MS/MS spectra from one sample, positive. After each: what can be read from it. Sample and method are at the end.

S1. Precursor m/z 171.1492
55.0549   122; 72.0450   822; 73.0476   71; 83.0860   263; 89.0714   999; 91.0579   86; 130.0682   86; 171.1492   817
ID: Likely formula C9H18N2O ([M+H]+, ion C9H19N2O+). Estimated probability 0.89. RT 0.1 min.
Peaks:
55.0549: C4H7+ loss of C5H12N2O
72.0450: C3H6NO+ loss of C6H13N
83.0860: C6H11+ loss of C3H8N2O
89.0714: C3H9N2O+ loss of C6H10
171.1492: precursor
Candidates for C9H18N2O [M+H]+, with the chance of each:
3-Cyclohexyl-1,1-dimethylurea, CN(C)C(=O)NC1CCCCC1 (0.14)
something else (0.86)

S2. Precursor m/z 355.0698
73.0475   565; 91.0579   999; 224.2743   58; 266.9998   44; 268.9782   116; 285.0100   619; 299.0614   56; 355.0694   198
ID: Likely siloxane background ion. Estimated probability 0.95. RT 0.1 min.

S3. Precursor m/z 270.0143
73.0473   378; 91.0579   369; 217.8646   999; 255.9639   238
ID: Likely siloxane background ion. A better scan would help confirm this. Estimated probability 0.93. RT 0.1 min.

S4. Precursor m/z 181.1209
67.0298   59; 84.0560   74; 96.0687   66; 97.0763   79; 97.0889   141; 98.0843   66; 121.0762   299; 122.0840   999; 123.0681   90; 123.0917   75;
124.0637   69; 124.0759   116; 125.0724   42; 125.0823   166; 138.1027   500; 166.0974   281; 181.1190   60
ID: Low-mass fragments fit 166.0974 C8H12N3O+, 138.1027 C7H12N3+, 125.0823 C5H9N4+, 124.0759 C7H10NO+, 123.0917 C7H11N2+, 121.0762 C7H9N2+, 84.0560 C3H6N3+. Formula: undetermined. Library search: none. RT 0.1 min.

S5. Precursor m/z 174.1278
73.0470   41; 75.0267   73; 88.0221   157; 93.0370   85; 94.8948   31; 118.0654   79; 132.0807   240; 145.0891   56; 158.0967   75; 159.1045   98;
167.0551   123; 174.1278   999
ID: [M+H]+ of C12H15N; a weak lead is 2,2,4-Trimethyl-1,2-dihydroquinoline, CC1=CC(C)(C)Nc2ccccc21 or something close to it. Estimated probability 0.60. RT 0.1 min.
Peaks:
118.0654: C8H8N+ loss of C4H8
132.0807: C9H10N+ loss of C3H6
145.0891: C10H11N+•
158.0967: C11H12N+ loss of CH4
159.1045: C11H13N+•
174.1278: precursor
Candidates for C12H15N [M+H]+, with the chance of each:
2,2,4-Trimethyl-1,2-dihydroquinoline, CC1=CC(C)(C)Nc2ccccc21 (0.40)
something else (0.60)

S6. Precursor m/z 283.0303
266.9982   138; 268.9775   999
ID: Likely inorganic or metal-containing ion. Estimated probability 0.80. RT 0.1 min.

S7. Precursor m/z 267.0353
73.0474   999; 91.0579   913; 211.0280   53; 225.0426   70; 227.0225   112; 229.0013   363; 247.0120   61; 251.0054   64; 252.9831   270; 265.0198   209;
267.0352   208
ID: Likely metal adduct ion. A better scan would help confirm this. Estimated probability 0.95. RT 0.1 min.

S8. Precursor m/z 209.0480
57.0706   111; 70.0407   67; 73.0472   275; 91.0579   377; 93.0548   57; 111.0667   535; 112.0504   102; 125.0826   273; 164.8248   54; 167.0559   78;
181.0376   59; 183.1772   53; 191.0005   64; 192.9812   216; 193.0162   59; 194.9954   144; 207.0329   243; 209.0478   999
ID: Likely metal adduct ion. A better scan would help confirm this. Estimated probability 0.95. RT 0.1 min.

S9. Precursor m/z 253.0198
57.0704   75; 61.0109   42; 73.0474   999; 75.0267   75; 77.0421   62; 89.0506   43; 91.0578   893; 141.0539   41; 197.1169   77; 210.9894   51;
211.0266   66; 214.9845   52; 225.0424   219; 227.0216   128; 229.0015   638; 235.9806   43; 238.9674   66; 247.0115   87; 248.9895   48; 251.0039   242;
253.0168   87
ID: Likely iron adduct ion: FeC7H17O4S+. Estimated probability 0.92. RT 0.1 min.

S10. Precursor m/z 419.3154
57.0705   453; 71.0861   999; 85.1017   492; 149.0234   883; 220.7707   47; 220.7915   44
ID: Likely formula C26H42O4 ([M+H]+, ion C26H43O4+). Likely class: Benzene and substituted derivatives. Estimated probability 0.98. RT 0.2 min.
Peaks:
57.0705: C4H9+
71.0861: C5H11+
85.1017: C6H13+
149.0234: C8H5O3+
Candidates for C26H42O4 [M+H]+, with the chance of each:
Diisononyl phthalate, CC(C)CCCCCCOC(=O)c1ccccc1C(=O)OCCCCCCC(C)C (0.30)
Bis(3,5,5-trimethylhexyl) phthalate, CC(CCOC(=O)c1ccccc1C(=O)OCCC(C)CC(C)(C)C)CC(C)(C)C (0.05)
bis(2,4-dimethylheptyl) benzene-1,2-dicarboxylate, CCCC(C)CC(C)COC(=O)c1ccccc1C(=O)OCC(C)CC(C)CCC (0.03)
something else (0.62)

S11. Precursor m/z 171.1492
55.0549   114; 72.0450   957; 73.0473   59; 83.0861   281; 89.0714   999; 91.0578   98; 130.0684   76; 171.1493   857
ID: Likely formula C9H18N2O ([M+H]+, ion C9H19N2O+). Estimated probability 0.89. RT 0.2 min.
Peaks:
55.0549: C4H7+ loss of C5H12N2O
72.0450: C3H6NO+ loss of C6H13N
83.0861: C6H11+ loss of C3H8N2O
89.0714: C3H9N2O+ loss of C6H10
171.1493: precursor
Candidates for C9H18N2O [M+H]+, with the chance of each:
3-Cyclohexyl-1,1-dimethylurea, CN(C)C(=O)NC1CCCCC1 (0.14)
something else (0.86)

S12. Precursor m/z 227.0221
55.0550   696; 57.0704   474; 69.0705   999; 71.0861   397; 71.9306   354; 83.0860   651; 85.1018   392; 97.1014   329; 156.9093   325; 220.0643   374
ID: Likely siloxane background ion. A better scan would help confirm this. Estimated probability 0.93. RT 0.2 min.

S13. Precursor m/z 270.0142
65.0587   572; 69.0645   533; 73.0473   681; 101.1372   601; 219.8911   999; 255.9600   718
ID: Likely siloxane background ion. A better scan would help confirm this. Estimated probability 0.93. RT 0.2 min.

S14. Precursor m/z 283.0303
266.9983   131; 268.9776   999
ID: Likely inorganic or metal-containing ion. Estimated probability 0.80. RT 0.2 min.

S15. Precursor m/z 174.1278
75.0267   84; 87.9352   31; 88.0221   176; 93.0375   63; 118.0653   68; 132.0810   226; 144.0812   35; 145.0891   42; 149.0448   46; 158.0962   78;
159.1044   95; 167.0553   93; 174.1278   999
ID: [M+H]+ of C12H15N; a weak lead is 2,2,4-Trimethyl-1,2-dihydroquinoline, CC1=CC(C)(C)Nc2ccccc21 or something close to it. Estimated probability 0.61. RT 0.2 min.
Peaks:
118.0653: C8H8N+ loss of C4H8
132.0810: C9H10N+ loss of C3H6
144.0812: C10H10N+ loss of C2H6
145.0891: C10H11N+•
158.0962: C11H12N+ loss of CH4
159.1044: C11H13N+•
174.1278: precursor
Candidates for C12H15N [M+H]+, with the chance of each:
2,2,4-Trimethyl-1,2-dihydroquinoline, CC1=CC(C)(C)Nc2ccccc21 (0.40)
something else (0.60)

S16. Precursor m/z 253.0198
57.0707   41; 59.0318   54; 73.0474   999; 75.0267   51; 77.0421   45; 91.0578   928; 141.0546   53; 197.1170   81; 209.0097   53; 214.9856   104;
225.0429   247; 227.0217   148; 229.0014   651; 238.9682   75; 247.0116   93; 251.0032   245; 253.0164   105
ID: Likely iron adduct ion: FeC7H17O4S+. Estimated probability 0.92. RT 0.2 min.

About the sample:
MS platform: Q Exactive HF
Preparation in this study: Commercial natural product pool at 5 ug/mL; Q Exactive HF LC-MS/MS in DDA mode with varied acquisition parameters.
Material: commercial natural products pool
Dose: 5 ug/mL
Method: DDA, Top 10
Title: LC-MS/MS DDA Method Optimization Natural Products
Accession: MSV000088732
